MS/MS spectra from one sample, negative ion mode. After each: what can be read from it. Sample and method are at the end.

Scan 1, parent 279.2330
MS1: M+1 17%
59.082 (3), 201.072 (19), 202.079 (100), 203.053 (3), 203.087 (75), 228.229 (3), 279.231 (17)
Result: Best ion formula, uncertain: C18H31O2-. Some main peaks are unassigned, so the spectrum may be mixed. It comes off at 1.9 min. Energy setting: 40.

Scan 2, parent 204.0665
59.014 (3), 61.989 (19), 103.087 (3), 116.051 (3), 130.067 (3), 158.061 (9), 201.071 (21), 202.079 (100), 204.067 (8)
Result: Best ion formula, uncertain: C11H10NO3-. The call may need more than this one scan. Some main peaks are unassigned, so the spectrum may be mixed. The spectrum may be mixed. It comes off at 1.9 min. Energy setting: 40.

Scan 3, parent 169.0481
52.848 (13), 59.014 (52, C2H3O2-), 59.362 (11), 87.045 (100, C4H7O2-), 95.502 (14)
Result: Likely formula C5H10O2 ([M-H+HCOONa]-, ion C6H10NaO4-). This ion alone may not settle the call. (p = 0.80) The spectrum may be mixed. It comes off at 1.9 min. Energy setting: 40.

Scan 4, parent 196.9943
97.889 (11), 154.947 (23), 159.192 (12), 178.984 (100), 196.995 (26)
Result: Likely inorganic or metal-containing ion. (p = 0.65) The spectrum may be mixed. It comes off at 1.9 min. Energy setting: 40.

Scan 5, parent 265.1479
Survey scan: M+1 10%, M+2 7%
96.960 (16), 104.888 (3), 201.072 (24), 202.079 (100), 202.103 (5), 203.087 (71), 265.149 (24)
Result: Composition C12H25O4S-; not identified further. Some main peaks are unassigned, so the spectrum may be mixed. It comes off at 1.9 min. Energy setting: 40.

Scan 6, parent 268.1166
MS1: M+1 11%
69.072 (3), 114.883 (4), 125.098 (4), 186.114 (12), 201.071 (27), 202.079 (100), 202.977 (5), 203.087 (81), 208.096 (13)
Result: Losses from the precursor: C2H4O2 to 208.096. Tentative formulas, best first: C17H18NS- (score 0.24, explains 23%). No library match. It comes off at 1.9 min. Energy setting: 40.

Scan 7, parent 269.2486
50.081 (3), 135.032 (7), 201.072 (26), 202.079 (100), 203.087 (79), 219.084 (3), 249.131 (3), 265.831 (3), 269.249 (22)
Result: Best ion formula, uncertain: C17H33O2-. Some main peaks are unassigned, so the spectrum may be mixed. The spectrum may be mixed. It comes off at 2.0 min. Energy setting: 40.

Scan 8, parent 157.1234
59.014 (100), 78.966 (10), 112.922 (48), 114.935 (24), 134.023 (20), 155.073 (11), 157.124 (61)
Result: Composition C9H17O2-; not identified further. A better scan would help confirm this. The spectrum may be mixed. It comes off at 2.0 min. Energy setting: 40.

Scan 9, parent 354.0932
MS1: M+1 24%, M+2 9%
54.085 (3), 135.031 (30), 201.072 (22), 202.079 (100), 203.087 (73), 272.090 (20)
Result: Low-mass fragments fit 135.031 C5H3N4O-. Tentative formulas, best first: C13H11F3N7O2- (score 0.32, explains 95%). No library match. It comes off at 2.0 min. Energy setting: 40.

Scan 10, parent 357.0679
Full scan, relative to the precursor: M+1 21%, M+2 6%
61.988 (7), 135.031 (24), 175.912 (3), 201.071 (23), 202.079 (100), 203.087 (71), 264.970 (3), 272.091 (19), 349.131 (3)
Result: Tentative formulas, best first: C14H18N2O5PS- (score 0.64, explains 65%). Top candidate: [M-H]- of C14H19N2O5PS. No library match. It comes off at 2.0 min. Energy setting: 40.

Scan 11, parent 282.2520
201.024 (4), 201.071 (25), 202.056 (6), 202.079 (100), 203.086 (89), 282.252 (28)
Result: Composition C18H33O2-; not identified further. What was isolated is the M+1 isotope of that ion. It comes off at 2.0 min. Energy setting: 40.

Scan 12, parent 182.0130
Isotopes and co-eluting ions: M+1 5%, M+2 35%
52.185 (4), 53.478 (4), 61.988 (5), 80.965 (100, HO3S-), 85.332 (4), 116.369 (4), 139.793 (4), 182.014 (12, C4H8NO5S- precursor)
Result: Likely formula C4H9NO5S ([M-H]-, ion C4H8NO5S-). (p = 0.97). It comes off at 2.1 min. Energy setting: 40.
Ranked candidates for C4H9NO5S [M-H]-: Homocysteic acid, NC(CCS(=O)(=O)O)C(=O)O, p=16%; something else, p=84%

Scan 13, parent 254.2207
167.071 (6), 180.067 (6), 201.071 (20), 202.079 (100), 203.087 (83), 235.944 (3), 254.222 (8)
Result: Composition C16H29O2-; not identified further. What was isolated is the M+1 isotope of that ion. The spectrum may be mixed. It comes off at 2.1 min. Energy setting: 40.

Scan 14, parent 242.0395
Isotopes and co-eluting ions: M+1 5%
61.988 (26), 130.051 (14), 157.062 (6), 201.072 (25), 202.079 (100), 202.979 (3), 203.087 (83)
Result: No formula scored well. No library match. It comes off at 2.1 min. Energy setting: 40.

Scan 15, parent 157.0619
59.014 (100, C2H3O2-), 86.025 (14, C3H4NO2-), 97.932 (13), 110.974 (14), 110.985 (13), 112.922 (56), 148.957 (12)
Result: Best ion formula, uncertain: C6H9N2O3-. (p = 0.74) The spectrum may be mixed. It comes off at 2.1 min. Energy setting: 40.
Ranked candidates for C6H10N2O3 [M-H]-: ethoxy-butenedioic acid diamide, CCOC(=CC(N)=O)C(N)=O, p=15%; N-Nitrosobis(2-oxopropyl)amine, CC(=O)CN(CC(C)=O)N=O, p=5%; something else, p=80%

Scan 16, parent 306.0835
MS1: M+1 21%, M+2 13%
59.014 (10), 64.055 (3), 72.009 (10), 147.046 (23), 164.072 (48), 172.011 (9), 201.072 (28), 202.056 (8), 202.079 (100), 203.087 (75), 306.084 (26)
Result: Low-mass fragments fit 72.009 C2H2NO2-, 59.014 C2H3O2-. No formula scored well. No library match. It comes off at 2.2 min. Energy setting: 40.

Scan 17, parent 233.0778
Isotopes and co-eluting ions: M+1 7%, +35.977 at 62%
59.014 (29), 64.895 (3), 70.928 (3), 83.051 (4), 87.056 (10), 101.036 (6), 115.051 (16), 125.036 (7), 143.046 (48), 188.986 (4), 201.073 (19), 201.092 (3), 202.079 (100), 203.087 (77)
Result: Composition C8H13N2O6-; not identified further. A better scan would help confirm this. Some main peaks are unassigned, so the spectrum may be mixed. It comes off at 2.2 min. Energy setting: 40.

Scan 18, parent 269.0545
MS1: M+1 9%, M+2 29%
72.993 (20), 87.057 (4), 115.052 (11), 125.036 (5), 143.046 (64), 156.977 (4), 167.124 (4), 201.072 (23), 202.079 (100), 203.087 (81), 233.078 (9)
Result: Composition C8H14ClN2O6-; not identified further. This ion alone may not settle the call. Some main peaks are unassigned, so the spectrum may be mixed. It comes off at 2.2 min. Energy setting: 40.

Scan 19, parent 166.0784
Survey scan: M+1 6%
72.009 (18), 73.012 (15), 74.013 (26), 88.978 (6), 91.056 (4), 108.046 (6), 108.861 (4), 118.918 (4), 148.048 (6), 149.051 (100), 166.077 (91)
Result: No formula scored well. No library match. It comes off at 2.2 min. Energy setting: 40.

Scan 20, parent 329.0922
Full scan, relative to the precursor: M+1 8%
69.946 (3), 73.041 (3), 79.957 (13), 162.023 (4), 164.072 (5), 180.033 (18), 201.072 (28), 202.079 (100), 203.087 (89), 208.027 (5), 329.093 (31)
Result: Tentative formulas, best first: C20H16ClF2- (score 0.25, explains 58%); C20H13N2O3- (score 0.24, explains 82%). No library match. It comes off at 2.2 min. Energy setting: 40.

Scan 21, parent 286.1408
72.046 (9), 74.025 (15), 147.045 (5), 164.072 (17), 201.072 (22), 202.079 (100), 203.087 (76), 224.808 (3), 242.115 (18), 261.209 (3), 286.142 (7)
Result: Low-mass fragments fit 74.025 C2H4NO2-, 72.046 C3H6NO-. No formula scored well. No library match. It comes off at 2.2 min. Energy setting: 40.

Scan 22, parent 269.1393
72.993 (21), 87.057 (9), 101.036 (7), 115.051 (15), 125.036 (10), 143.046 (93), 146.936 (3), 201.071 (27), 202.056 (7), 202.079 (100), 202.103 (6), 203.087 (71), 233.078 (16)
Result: Low-mass fragments fit 87.057 C3H7N2O-, 72.993 C2HO3-. No formula scored well. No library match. The spectrum may be mixed. It comes off at 2.2 min. Energy setting: 40.

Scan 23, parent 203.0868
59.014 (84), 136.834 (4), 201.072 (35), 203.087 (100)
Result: Best ion formula, uncertain: C16H11-. Possibly formed in the source. The spectrum may be mixed. It comes off at 2.2 min. Energy setting: 40.

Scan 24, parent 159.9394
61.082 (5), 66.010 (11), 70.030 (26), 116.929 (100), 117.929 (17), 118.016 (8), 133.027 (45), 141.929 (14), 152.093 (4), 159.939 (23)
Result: Likely inorganic or metal-containing ion. (p = 0.80). It comes off at 2.2 min. Energy setting: 40.

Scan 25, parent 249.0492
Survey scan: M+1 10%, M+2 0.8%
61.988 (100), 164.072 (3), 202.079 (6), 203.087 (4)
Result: Tentative formulas, best first: C4H14N2O8P- (score 0.14, explains 53%). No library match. It comes off at 2.2 min. Energy setting: 40.

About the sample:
MS platform: Thermo Orbitrap Exploris 120
Preparation in this study: Cells extracted with cold 80% methanol, sonicated, dried and reconstituted. HILIC (Z-HILIC) LC with Orbitrap Exploris 120, negative ESI, full scan m/z 70-1050 at 120000 resolution, data-dependent MS2.
Run details: run type: pooled QC; chromatography: HILIC; Atlantis Premier BEH Z-HILIC Column (2.1 × 100 mm, 1.7 μm); material: Tumor cells
Dataset: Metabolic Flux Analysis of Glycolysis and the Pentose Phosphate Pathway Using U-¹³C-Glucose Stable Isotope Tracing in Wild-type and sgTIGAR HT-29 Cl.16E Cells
